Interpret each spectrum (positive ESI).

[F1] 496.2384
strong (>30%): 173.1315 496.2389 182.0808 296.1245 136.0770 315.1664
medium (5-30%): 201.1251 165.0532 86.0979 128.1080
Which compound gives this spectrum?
Ion formula probably C20H35N5NaO8+. Another ion of the same compound would help confirm this. Estimated probability 0.80. Elutes at 4.7 min.
Peak formulas, by exact mass: 128.1080 C7H14NO+; 173.1315 C13H17+; 182.0808 C9H12NO3+; 201.1251 C12H18NaO+; 296.1245 C13H18N3O5+; 496.2389 C20H35N5NaO8+ precursor

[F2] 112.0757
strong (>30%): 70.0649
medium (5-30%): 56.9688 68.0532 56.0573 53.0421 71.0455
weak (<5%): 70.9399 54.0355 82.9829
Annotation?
The ion is C6H10NO+. This scan alone may not settle the call. Estimated probability 0.97. Elutes at 4.7 min.
Peak formulas, by exact mass: 70.0649 C4H8N+

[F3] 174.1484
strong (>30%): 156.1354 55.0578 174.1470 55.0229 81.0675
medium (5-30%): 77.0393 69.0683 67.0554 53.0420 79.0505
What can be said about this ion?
Unknown. Elutes at 4.7 min.

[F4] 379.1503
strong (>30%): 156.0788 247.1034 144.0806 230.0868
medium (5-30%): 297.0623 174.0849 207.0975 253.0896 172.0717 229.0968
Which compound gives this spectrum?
C18H23N2O7+; most likely C18H22N2O7 as [M+H]+. No structure assigned. This scan alone may not settle the call. Estimated probability 0.91. Elutes at 4.7 min.
Peak formulas, by exact mass: 144.0806 C10H10N+; 207.0975 C7H15N2O5+; 229.0968 C13H13N2O2+; 297.0623 C16H11NO5+•

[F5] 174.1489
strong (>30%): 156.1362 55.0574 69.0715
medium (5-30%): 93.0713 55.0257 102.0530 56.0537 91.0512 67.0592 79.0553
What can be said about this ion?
Ion formula probably C9H20NO2+. This spectrum alone may not be enough to confirm it. Some main peaks are unassigned, so the spectrum may be mixed. Elutes at 4.7 min.

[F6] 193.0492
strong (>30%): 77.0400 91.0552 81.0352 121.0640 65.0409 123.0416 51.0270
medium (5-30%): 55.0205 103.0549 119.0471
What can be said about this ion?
Ion formula probably C10H9O4+. This spectrum alone may not be enough to confirm it. Elutes at 4.7 min.

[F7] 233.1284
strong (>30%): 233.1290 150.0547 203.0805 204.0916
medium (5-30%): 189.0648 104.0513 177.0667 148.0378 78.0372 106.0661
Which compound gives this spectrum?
Ion formula probably C13H17N2O2+. Estimated probability 0.69. Elutes at 4.7 min.
Peak formulas, by exact mass: 106.0661 C7H8N+; 150.0547 C8H8NO2+; 177.0667 C9H9N2O2+; 189.0648 C10H9N2O2+; 203.0805 C11H11N2O2+; 233.1290 C13H17N2O2+ precursor

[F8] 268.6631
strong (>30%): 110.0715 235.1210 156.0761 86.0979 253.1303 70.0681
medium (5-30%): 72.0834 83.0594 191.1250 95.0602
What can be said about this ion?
Not annotated. Elutes at 4.7 min.

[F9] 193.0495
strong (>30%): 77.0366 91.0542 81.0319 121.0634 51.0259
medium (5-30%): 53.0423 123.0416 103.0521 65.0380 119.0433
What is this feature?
By mass alone: 91.0542 C7H7+. Elutes at 4.7 min.

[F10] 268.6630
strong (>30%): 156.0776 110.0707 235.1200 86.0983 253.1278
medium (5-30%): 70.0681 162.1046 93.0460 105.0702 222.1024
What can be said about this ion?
Unknown. Elutes at 4.8 min.

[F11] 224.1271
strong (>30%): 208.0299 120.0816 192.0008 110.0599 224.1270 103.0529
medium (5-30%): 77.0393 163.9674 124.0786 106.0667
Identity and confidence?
The ion is C12H18NO3+. This scan alone may not settle the call. Elutes at 4.8 min.

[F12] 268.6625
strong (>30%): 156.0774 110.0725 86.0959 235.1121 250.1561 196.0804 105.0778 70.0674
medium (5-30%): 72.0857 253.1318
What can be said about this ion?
Unknown. Elutes at 4.8 min.

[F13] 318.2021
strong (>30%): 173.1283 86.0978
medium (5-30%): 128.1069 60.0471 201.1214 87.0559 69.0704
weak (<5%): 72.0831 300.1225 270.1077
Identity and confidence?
By mass alone: 87.0559 C3H7N2O+, 69.0704 C5H9+. Elutes at 4.8 min.

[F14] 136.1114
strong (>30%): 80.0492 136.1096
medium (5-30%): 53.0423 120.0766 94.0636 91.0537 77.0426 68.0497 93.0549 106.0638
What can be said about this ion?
Mass differences fit C4H8 to 80.0492. By mass alone: 93.0549 C3H9O3+, 91.0537 C7H7+, 80.0492 C5H6N+, 68.0497 C4H6N+. Tentative formulas, best first: C9H14N+ (32% of fragment height). Elutes at 4.8 min.

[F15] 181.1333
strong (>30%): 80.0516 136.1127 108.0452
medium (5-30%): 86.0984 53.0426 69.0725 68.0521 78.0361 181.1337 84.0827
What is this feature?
Mass differences fit CH3NO to 136.1127. By mass alone: 136.1127 C9H14N+, 108.0452 C6H6NO+. Elutes at 4.8 min.

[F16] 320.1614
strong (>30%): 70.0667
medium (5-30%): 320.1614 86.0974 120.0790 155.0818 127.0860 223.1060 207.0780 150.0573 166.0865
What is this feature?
Ion formula probably C16H22N3O4+. Some main peaks are unassigned, so the spectrum may be mixed. Elutes at 4.8 min.

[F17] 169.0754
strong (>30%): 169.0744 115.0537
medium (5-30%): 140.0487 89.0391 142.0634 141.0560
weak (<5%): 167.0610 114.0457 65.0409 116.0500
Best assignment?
Tentative formulas, best first: C11H9N2+ (68% of fragment height). The first would be C11H8N2 as [M+H]+. Assuming C11H9N2+: assigned ions: 140.0487 C10H6N+, 116.0500 C8H6N+, 115.0537 C9H7+, 89.0391 C7H5+. Elutes at 4.8 min.

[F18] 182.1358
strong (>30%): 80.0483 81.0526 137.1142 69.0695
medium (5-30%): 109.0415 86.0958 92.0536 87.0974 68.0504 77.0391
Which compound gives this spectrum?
Ion formula probably C10H17N2O+. What was isolated is the M+1 isotope of that ion. Elutes at 4.8 min.

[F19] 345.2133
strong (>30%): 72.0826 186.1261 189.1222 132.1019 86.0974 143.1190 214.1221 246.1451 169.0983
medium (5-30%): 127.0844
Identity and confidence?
By mass alone: 143.1190 C7H15N2O+, 86.0974 C5H12N+. Elutes at 4.8 min.

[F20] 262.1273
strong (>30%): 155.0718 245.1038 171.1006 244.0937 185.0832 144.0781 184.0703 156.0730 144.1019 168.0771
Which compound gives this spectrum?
Tentative formulas, best first: C11H20NO6+ (43% of fragment height). Elutes at 4.9 min.

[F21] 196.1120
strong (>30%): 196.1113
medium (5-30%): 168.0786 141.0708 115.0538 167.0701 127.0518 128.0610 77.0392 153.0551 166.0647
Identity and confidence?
Ion formula probably C14H14N+. This spectrum alone may not be enough to confirm it. Elutes at 4.9 min.

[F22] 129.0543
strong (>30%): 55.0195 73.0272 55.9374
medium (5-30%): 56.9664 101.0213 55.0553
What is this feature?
Ion formula probably C6H9O3+. Some main peaks are unassigned, so the spectrum may be mixed. Elutes at 4.9 min.

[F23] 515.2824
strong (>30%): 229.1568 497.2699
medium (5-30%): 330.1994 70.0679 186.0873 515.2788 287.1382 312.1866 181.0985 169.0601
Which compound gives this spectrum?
Mass differences fit H2O to 497.2699. Tentative formulas, best first: C25H40N4NaO6+ (84% of fragment height). Elutes at 4.9 min.

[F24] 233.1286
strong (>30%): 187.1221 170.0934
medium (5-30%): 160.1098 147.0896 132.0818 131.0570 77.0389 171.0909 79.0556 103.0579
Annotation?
By mass alone: 132.0818 C9H10N+, 77.0389 C6H5+. Elutes at 4.9 min.

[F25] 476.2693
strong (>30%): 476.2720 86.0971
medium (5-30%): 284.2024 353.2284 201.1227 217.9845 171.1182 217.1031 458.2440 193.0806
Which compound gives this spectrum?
By mass alone: 86.0971 C5H12N+. Elutes at 4.9 min.

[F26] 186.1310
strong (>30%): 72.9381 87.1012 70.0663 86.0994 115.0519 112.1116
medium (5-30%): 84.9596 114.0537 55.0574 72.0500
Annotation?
Ion formula probably C10H20NS+. This scan alone may not settle the call. Some main peaks are unassigned, so the spectrum may be mixed. Elutes at 4.9 min.

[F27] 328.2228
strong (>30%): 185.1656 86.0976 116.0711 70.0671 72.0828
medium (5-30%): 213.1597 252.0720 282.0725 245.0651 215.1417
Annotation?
[M+H]+ of C16H29N3O4; a weak lead is Leu-Val-Pro, CC(C)CC(N)C(=O)NC(C(=O)N1CCCC1C(=O)O)C(C)C or something close to it. Likely class: Carboxylic acids and derivatives. Estimated probability 0.52. Elutes at 5.0 min.
Peak formulas, by exact mass: 86.0976 C5H12N+; 116.0711 C5H10NO2+; 185.1656 C10H21N2O+; 213.1597 C11H21N2O2+
Candidates for C16H29N3O4 [M+H]+, with the chance of each: Ile-Val-Pro, CCC(C)C(N)C(=O)NC(C(=O)N1CCCC1C(=O)O)C(C)C (10%); Val-Ile-Pro, CCC(C)C(NC(=O)C(N)C(C)C)C(=O)N1CCCC1C(=O)O (8%); Leu-Val-Pro, CC(C)CC(N)C(=O)NC(C(=O)N1CCCC1C(=O)O)C(C)C (6%); Val-Leu-Pro, CC(C)CC(NC(=O)C(N)C(C)C)C(=O)N1CCCC1C(=O)O (4%); other (72%)

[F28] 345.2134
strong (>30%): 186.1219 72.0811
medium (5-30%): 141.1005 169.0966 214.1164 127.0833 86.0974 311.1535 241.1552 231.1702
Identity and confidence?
By mass alone: 86.0974 C5H12N+, 72.0811 C4H10N+. Elutes at 5.0 min.

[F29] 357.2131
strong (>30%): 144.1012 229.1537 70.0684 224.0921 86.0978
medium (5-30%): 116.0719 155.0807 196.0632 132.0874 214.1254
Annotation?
Ion formula probably C16H29N4O5+. Estimated probability 0.57. Elutes at 5.0 min.
Peak formulas, by exact mass: 144.1012 C7H14NO2+; 155.0807 C7H11N2O2+; 196.0632 C12H8N2O+•; 224.0921 C11H14NO4+; 229.1537 C11H21N2O3+
Candidates for C16H28N4O5 [M+H]+, with the chance of each: Gln-Pro-Ile, CCC(C)C(NC(=O)C1CCCN1C(=O)C(N)CCC(N)=O)C(=O)O (10%); CCC(C)C(NC(=O)C1CCCN1C(=O)CNC(=O)C(C)N)C(=O)O (5%); Gln-Leu-Pro, CC(C)CC(NC(=O)C(N)CCC(N)=O)C(=O)N1CCCC1C(=O)O (4%); other (81%)

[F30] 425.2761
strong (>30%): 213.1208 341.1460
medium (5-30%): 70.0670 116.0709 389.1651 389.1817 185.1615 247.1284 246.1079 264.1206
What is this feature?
C21H37N4O5+; most likely C21H36N4O5 as [M+H]+. No structure assigned. Estimated probability 0.77. Elutes at 5.0 min.
Peak formulas, by exact mass: 116.0709 C5H10NO2+; 213.1208 C5H17N4O5+; 246.1079 C9H16N3O5+; 247.1284 C10H19N2O5+
Candidates for C21H36N4O5 [M+H]+, with the chance of each: CC(C)CC(N)C(=O)NC(C(=O)N1CCCC1C(=O)N1CCCC1C(=O)O)C(C)C (15%); CC(C)CC(NC(=O)C(N)C(C)C)C(=O)N1CCCC1C(=O)N1CCCC1C(=O)O (in silico) (5%); CCC(C)C(NC(=O)C(N)C(C)C)C(=O)N1CCCC1C(=O)N1CCCC1C(=O)O (in silico) (4%); CCC(C)C(N)C(=O)NC(C(=O)N1CCCC1C(=O)N1CCCC1C(=O)O)C(C)C (in silico) (4%); CC(C)C(N)C(=O)N(C)C(C(=O)N1CCCC1C(=O)N1CCCC1C(=O)O)C(C)C (4%); other (68%)

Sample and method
Source given for the study: vinegar
Mass spectrometer: Agilent 5977B,  TripleTOF5600
Sample metadata: material: commercial vinegar
Dataset: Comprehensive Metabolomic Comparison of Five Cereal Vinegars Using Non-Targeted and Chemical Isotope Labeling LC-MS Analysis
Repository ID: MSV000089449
